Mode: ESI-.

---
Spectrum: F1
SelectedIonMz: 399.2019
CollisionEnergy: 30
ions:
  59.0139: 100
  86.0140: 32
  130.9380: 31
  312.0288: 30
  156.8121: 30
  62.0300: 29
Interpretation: Ion formula C20H31O8-; adduct and structure open. This scan alone may not settle the call. The spectrum may be mixed. It comes off at 7.8 min.

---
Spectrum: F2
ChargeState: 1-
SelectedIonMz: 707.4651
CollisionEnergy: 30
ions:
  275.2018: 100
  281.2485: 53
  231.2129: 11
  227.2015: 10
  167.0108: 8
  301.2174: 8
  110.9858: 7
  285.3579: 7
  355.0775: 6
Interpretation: [M-H]- of C40H69O8P; a weak lead is CCC=CCC=CCC=CCC=CCCCCC(=O)OC(COC(=O)CCCCCCCC=CCCCCCCCC)COP(=O)(O)OC or something close to it. Class: Glycerophospholipids. It comes off at 7.8 min.
Chance of each structure for C40H69O8P [M-H]-: CCC=CCC=CCC=CCC=CCCCCC(=O)OC(COC(=O)CCCCCCCC=CCCCCCCCC)COP(=O)(O)OC, p=51% | CCC=CCC=CCC=CCCCCCCCCCC(=O)OC(COC(=O)CCCCCCCC=CCC=CCCC)COP(=O)(O)OC, p=4% | other, p=45%
Peak assignments: 301.2174 C20H29O2- | 281.2485 C18H33O2- | 275.2018 C18H27O2- | 227.2015 C14H27O2- | 167.0108 C4H8O5P- | 110.9858 CH4O4P-

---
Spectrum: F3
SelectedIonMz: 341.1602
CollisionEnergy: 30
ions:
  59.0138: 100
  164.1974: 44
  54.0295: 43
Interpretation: Tentative composition C17H25O7-. The spectrum may be mixed. It comes off at 7.8 min.
Peak assignments: 59.0138 C2H3O2-

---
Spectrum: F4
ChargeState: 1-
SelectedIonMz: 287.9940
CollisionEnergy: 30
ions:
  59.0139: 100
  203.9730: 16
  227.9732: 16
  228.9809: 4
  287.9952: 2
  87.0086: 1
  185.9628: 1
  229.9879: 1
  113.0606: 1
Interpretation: Tentative formulas, best first: C8H8N3O5P2-, score 0.67; C6H11NO8PS-, score 0.18. Top candidate: [M-H]- of C8H9N3O5P2. Under C8H8N3O5P2-: fragment formulas: 227.9732 C6H4N3O3P2-, 203.9730 C4H4N3O3P2-, 59.0139 C2H3O2-. Losses from the precursor: C2H4O2 to 227.9732. It comes off at 7.8 min.

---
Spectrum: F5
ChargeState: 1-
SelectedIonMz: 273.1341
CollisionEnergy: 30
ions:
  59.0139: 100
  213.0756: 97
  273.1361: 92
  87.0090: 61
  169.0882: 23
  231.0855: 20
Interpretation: Unknown. It comes off at 7.8 min.

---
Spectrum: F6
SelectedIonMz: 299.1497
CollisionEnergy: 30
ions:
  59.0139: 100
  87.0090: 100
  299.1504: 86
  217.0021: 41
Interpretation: Ion formula C15H23O6-; adduct and structure open. This scan alone may not settle the call. The spectrum may be mixed. It comes off at 7.8 min.
Peak assignments: 299.1504 C15H23O6- (precursor) | 87.0090 C3H3O3- | 59.0139 C2H3O2-

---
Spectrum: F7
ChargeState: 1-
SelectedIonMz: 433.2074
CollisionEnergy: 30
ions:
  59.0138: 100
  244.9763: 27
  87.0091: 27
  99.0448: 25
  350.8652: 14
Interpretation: Tentative composition C20H33O10-. This scan alone may not settle the call. The spectrum may be mixed. It comes off at 7.8 min.
Peak assignments: 99.0448 C5H7O2- | 87.0091 C3H3O3- | 59.0138 C2H3O2-

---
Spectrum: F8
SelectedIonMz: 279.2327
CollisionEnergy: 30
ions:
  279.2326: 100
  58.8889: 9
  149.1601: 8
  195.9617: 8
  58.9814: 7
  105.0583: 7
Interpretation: Ion formula C18H31O2-; adduct and structure open. Possibly formed in the source. It comes off at 7.8 min.

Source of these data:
Organism or sample type: Caenorhabditis elegans
Acquired on: Thermo Orbitrap ID-X Tribrid
Run details: method: negative mode lipidomics, C18; material: whole worms (day 1 adults); genotype: wild type; time: day 1 adult; medium: NGM plates with OP50, 51 mM NaCl; sample source: C.Elegans tissue
Data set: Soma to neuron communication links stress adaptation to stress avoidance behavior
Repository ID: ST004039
